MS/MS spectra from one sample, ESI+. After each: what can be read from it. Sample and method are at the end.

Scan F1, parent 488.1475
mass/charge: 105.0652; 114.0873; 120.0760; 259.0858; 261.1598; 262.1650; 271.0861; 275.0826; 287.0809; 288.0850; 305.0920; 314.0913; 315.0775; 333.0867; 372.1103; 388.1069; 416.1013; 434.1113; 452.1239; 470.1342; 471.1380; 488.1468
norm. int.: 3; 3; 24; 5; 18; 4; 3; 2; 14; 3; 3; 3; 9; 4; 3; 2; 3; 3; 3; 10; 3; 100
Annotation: Mass differences fit H2O to 470.1342, 2 H2O to 452.1239, 3 H2O to 434.1113. Ranked ion formulas (unconfirmed): C26H22N3O7+, score 0.33. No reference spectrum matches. RT = 679 s

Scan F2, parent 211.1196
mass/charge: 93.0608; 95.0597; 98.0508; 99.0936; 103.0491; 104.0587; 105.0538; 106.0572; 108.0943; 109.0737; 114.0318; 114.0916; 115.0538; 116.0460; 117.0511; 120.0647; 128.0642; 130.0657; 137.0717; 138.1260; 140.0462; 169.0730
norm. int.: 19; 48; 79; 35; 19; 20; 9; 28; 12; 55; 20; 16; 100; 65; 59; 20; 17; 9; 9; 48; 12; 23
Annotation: Mass differences fit C3H6 to 169.0730. Low-mass fragments fit 130.0657 C9H8N+, 103.0491 C3H7N2O2+. No confident formula. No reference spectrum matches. RT = 686 s

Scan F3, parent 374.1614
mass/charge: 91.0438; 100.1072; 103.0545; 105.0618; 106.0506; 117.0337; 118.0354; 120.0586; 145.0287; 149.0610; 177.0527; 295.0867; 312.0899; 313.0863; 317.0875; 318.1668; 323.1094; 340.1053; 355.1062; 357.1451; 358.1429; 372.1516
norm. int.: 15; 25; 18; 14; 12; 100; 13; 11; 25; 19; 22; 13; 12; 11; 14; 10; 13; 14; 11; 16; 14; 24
assignment: -; -; C8H7+; -; C3H8NO3+; C8H5O+; -; -; C9H5O2+; C9H9O2+; -; -; C17H14NO5+ (C3H10O lost); -; -; -; -; -; -; -; -; -
Annotation: Best ion formula, uncertain: C20H24NO6+. Confidence 0.67. RT = 680 s.
Candidates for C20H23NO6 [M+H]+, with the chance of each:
COc1cc(C=CC(=O)NCCc2cc(OC)c(O)c(OC)c2)ccc1O, p=36%
something else, p=64%

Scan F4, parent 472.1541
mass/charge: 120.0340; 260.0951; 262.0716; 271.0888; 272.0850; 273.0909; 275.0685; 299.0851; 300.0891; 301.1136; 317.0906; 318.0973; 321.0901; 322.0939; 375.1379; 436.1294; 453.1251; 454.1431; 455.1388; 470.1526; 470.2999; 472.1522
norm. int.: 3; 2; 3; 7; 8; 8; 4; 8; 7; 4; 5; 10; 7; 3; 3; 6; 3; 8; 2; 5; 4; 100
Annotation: Mass differences fit H2O to 454.1431, 2 H2O to 436.1294. Ranked ion formulas (unconfirmed): C24H27NO7P+, score 0.40. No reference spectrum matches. RT = 676 s

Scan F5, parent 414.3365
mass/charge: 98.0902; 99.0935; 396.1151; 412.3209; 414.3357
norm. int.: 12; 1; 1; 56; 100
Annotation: Composition C27H44NO2+; not identified further. RT = 697 s

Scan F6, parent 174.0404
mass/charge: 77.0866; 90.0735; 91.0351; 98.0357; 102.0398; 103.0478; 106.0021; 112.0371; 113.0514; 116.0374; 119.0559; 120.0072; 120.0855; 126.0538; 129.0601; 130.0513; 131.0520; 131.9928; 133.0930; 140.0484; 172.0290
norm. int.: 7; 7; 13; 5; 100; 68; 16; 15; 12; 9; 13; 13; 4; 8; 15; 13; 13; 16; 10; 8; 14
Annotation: Mass differences fit C3H6 to 131.9928, 3 H2O to 120.0072. No confident formula. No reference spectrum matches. RT = 672 s

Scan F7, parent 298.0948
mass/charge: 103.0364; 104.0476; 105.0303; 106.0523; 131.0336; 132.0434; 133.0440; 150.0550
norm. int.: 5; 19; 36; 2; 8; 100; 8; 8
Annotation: No confident formula. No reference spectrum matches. RT = 670 s

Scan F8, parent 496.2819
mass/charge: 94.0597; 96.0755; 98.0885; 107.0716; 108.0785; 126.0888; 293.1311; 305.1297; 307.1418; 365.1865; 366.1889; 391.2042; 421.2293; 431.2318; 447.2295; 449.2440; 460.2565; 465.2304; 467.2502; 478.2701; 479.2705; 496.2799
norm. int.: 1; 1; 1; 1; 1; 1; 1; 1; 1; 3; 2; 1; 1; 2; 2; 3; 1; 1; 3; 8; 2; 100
assignment: -; -; -; C4H11O3+; -; -; C18H17N2O2+; C19H17N2O2+; -; C22H25N2O3+; C26H24NO+; C24H27N2O3+; -; C27H31N2O3+ (CH7NO2 lost); C27H31N2O4+ (CH7NO lost); C27H33N2O4+ (CH5NO lost); C28H34N3O3+ (2 H2O lost); -; C27H35N2O5+ (CH3N lost); C28H36N3O4+ (H2O lost); -; C28H38N3O5+ precursor
Annotation: Best ion formula, uncertain: C28H38N3O5+. Confidence 0.59. RT = 664 s

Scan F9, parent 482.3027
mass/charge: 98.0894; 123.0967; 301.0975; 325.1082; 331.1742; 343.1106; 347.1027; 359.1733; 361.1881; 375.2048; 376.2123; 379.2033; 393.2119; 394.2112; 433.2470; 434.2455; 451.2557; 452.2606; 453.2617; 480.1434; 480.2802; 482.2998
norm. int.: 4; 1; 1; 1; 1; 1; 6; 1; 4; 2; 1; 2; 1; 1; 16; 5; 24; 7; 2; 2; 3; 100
assignment: -; -; -; -; -; -; -; -; -; -; -; C23H27N2O3+; -; -; C27H33N2O3+ (CH7NO lost); C26H32N3O3+ (C2H8O lost); C27H35N2O4+ (CH5N lost); -; -; -; -; C28H40N3O4+ precursor
Annotation: Best ion formula, uncertain: C28H40N3O4+. Confidence 0.58. RT = 679 s.
Candidates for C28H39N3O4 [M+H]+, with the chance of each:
Citrinadin B, CNC12CN3C(C)CCCC3CC1(O)C(C)(C)C1(C2)C(=O)Nc2c(C(=O)C3OC3(C)C)cccc21, p=33%
something else, p=67%

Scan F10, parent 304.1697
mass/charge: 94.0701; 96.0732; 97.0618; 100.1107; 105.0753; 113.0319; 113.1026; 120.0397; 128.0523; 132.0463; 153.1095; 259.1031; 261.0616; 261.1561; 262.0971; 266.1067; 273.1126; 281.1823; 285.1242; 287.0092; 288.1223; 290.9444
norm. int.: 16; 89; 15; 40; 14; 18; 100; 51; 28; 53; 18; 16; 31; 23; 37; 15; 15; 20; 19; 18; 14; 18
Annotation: Low-mass fragments fit 100.1107 C6H14N+. No confident formula. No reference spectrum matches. RT = 685 s

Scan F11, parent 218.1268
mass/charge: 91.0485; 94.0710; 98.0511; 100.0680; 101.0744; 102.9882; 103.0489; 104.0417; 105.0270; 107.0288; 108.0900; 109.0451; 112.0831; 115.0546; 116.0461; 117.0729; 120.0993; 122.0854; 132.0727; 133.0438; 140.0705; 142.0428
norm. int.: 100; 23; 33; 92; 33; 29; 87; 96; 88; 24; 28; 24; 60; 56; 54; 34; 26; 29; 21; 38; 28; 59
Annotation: No confident formula. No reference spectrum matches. RT = 694 s

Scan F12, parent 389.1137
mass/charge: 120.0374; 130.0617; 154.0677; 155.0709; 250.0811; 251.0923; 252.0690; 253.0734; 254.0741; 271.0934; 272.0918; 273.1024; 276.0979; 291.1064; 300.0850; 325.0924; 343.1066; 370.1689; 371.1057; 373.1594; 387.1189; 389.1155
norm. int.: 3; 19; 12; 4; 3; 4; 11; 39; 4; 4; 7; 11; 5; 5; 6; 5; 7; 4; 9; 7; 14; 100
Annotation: Mass differences fit CH2O2 to 343.1066. No confident formula. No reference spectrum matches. RT = 689 s

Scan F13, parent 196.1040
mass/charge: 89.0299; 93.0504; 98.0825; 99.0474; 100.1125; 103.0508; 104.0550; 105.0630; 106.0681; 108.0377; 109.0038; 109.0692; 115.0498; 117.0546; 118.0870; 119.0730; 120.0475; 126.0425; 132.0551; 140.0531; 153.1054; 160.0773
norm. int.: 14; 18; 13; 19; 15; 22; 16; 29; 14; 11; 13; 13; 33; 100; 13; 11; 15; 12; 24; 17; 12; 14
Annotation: No confident formula. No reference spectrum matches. RT = 668 s

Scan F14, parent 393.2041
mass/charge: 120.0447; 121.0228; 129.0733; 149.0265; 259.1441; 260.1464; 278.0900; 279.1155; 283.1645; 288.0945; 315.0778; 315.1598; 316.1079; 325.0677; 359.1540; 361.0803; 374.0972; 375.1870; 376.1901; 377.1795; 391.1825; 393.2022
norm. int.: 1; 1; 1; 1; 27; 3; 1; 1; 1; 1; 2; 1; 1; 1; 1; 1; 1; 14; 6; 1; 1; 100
assignment: C7H6NO+; -; -; -; C15H19N2O2+; -; -; C17H15N2O2+; -; -; -; -; -; -; -; -; -; -; -; -; -; C20H29N2O6+ precursor
Annotation: Likely formula C20H28N2O6 ([M+H]+, ion C20H29N2O6+). Likely class: Diazanaphthalenes. Confidence 0.75. RT = 673 s.
Candidates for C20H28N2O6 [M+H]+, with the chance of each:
Hunanamycin A, Cc1cc2c3c(c1C)C(C)(C)CCn3c(=O)c(=O)n2CC(O)C(O)C(O)CO, p=38%
Cc1cc2nc(OCC(O)C(O)C(O)CO)c(=O)n3c2c(c1C)C(C)(C)CC3, p=22%
something else, p=40%

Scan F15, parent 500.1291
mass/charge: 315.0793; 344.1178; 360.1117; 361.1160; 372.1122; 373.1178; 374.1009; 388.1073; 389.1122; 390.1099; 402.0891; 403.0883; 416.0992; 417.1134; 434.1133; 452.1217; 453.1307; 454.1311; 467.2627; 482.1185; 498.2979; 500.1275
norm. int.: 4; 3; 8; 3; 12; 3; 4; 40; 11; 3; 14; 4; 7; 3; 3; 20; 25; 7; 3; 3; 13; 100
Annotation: Mass differences fit CH4S to 452.1217. Ranked ion formulas (unconfirmed): C28H23NO6P+, score 0.13. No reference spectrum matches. RT = 684 s

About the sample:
The study covers: Salinispora, Pseudomonas stutzeri, Pseudomonas plecoglossicida, Bacillus velezensis
Acquired on: micrOTOF-Q II
Preparation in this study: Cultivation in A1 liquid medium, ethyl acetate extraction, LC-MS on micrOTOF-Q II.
Extract: ethyl acetate
Material: culture extract
Medium: A1 liquid medium
Title: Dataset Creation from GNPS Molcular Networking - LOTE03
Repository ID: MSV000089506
